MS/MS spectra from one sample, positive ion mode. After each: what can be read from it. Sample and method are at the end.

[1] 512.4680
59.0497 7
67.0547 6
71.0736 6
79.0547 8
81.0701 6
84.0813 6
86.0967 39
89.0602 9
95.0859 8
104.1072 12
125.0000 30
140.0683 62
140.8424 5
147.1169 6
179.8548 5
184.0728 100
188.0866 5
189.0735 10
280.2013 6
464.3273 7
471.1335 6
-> Small ions: 104.1072 C5H14NO+, 95.0859 C7H11+, 89.0602 C4H9O2+, 86.0967 C5H12N+, 84.0813 C5H10N+, 81.0701 C6H9+, 79.0547 C6H7+, 67.0547 C5H7+, 59.0497 C3H7O+. It comes off at 5.9 min.

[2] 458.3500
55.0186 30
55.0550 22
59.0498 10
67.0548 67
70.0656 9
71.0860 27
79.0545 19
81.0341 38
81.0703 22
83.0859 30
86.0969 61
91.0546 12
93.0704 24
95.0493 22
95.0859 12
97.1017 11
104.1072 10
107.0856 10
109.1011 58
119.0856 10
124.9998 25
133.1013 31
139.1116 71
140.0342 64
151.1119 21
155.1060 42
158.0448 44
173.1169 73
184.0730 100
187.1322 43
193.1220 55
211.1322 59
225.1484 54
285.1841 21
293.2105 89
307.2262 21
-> Small ions: 133.1013 C10H13+, 107.0856 C8H11+, 104.1072 C5H14NO+, 97.1017 C7H13+, 95.0859 C7H11+, 93.0704 C7H9+, 91.0546 C7H7+, 86.0969 C5H12N+, 83.0859 C6H11+, 81.0703 C6H9+, 79.0545 C6H7+, 71.0860 C5H11+, 70.0656 C4H8N+, 67.0548 C5H7+, 59.0498 C3H7O+, 55.0550 C4H7+, 55.0186 C3H3O+. It comes off at 5.9 min.

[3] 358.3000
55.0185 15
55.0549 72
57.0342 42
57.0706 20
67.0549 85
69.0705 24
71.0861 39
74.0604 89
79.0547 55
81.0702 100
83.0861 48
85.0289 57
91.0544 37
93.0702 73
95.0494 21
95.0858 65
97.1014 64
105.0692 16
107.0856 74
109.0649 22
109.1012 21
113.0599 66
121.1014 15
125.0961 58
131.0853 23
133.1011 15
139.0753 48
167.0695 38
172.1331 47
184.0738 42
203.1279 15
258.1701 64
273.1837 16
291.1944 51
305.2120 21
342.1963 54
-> Small ions: 121.1014 C9H13+, 109.1012 C8H13+, 107.0856 C8H11+, 97.1014 C7H13+, 95.0858 C7H11+, 93.0702 C7H9+, 91.0544 C7H7+, 85.0289 C4H5O2+, 83.0861 C6H11+, 81.0702 C6H9+, 79.0547 C6H7+, 74.0604 C3H8NO+, 71.0861 C5H11+, 69.0705 C5H9+, 67.0549 C5H7+, 57.0706 C4H9+, 57.0342 C3H5O+, 55.0549 C4H7+, 55.0185 C3H3O+. It comes off at 5.9 min.

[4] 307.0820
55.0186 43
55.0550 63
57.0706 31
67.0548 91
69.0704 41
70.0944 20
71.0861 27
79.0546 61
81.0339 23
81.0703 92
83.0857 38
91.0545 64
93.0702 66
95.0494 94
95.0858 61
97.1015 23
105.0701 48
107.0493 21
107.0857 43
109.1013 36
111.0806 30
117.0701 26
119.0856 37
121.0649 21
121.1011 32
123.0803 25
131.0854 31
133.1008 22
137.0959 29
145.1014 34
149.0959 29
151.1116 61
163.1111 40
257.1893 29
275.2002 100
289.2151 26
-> Small ions: 145.1014 C11H13+, 119.0856 C9H11+, 117.0701 C9H9+, 109.1013 C8H13+, 107.0857 C8H11+, 105.0701 C8H9+, 97.1015 C7H13+, 95.0858 C7H11+, 93.0702 C7H9+, 91.0545 C7H7+, 83.0857 C6H11+, 81.0703 C6H9+, 79.0546 C6H7+, 71.0861 C5H11+, 69.0704 C5H9+, 67.0548 C5H7+, 57.0706 C4H9+, 55.0550 C4H7+, 55.0186 C3H3O+. It comes off at 5.9 min.

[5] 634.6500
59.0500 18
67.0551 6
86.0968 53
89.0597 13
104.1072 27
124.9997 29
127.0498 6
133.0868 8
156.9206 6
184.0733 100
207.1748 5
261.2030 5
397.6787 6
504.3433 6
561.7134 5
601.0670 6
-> Small ions: 104.1072 C5H14NO+, 89.0597 C4H9O2+, 86.0968 C5H12N+, 67.0551 C5H7+, 59.0500 C3H7O+. It comes off at 5.9 min.

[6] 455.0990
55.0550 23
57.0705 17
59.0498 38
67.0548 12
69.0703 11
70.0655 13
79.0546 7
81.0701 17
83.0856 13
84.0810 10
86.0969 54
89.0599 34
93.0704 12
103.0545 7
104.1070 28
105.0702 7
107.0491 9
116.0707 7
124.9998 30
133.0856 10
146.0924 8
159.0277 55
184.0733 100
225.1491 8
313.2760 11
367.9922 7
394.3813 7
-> Small ions: 116.0707 C5H10NO2+, 105.0702 C8H9+, 104.1070 C5H14NO+, 103.0545 C8H7+, 93.0704 C7H9+, 89.0599 C4H9O2+, 86.0969 C5H12N+, 84.0810 C5H10N+, 83.0856 C6H11+, 81.0701 C6H9+, 79.0546 C6H7+, 70.0655 C4H8N+, 69.0703 C5H9+, 67.0548 C5H7+, 59.0498 C3H7O+, 57.0705 C4H9+, 55.0550 C4H7+. It comes off at 5.9 min.

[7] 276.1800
55.0550 37 C4H7+
56.9655 33
67.0550 38 C5H7+
71.0859 36 C5H11+
79.0547 39 C6H7+ (loss of C7H19NO5)
81.0704 39 C6H9+ (loss of C7H17NO5)
91.0544 24 C7H7+ (loss of C6H19NO5)
93.0700 90 C7H9+ (loss of C6H17NO5)
100.0757 39 C5H10NO+ (loss of C8H16O4)
105.0699 45 C8H9+ (loss of C5H17NO5)
107.0858 33 C8H11+ (loss of C5H15NO5)
119.0853 26 C9H11+ (loss of C4H15NO5)
131.0849 23 C10H11+ (loss of C3H15NO5)
133.0646 100 C9H9O+ (loss of C4H17NO4)
153.0622 22
182.0502 23
185.0867 22
241.7591 19
258.1486 29
-> Tentative composition C13H26NO5+. This scan alone may not settle the call. It comes off at 5.9 min.

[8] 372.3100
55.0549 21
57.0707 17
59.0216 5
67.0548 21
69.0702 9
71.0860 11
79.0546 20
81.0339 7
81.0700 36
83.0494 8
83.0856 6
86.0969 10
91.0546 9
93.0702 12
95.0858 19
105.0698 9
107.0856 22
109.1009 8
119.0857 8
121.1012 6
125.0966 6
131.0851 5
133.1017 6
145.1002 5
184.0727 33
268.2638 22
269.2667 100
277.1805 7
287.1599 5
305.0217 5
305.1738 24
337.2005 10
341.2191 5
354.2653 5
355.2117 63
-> Small ions: 133.1017 C10H13+, 119.0857 C9H11+, 95.0858 C7H11+, 93.0702 C7H9+, 91.0546 C7H7+, 86.0969 C5H12N+, 83.0856 C6H11+, 81.0700 C6H9+, 79.0546 C6H7+, 71.0860 C5H11+, 69.0702 C5H9+, 67.0548 C5H7+, 57.0707 C4H9+, 55.0549 C4H7+. It comes off at 5.9 min.

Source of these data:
Organism or sample type: Papio
Acquired on: Q Exactive
Preparation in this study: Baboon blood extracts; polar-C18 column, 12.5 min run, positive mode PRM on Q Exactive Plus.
Material: blood
Method: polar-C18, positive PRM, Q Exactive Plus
Dataset: Massive UTEP BB Pos PRM 04192019
Accession: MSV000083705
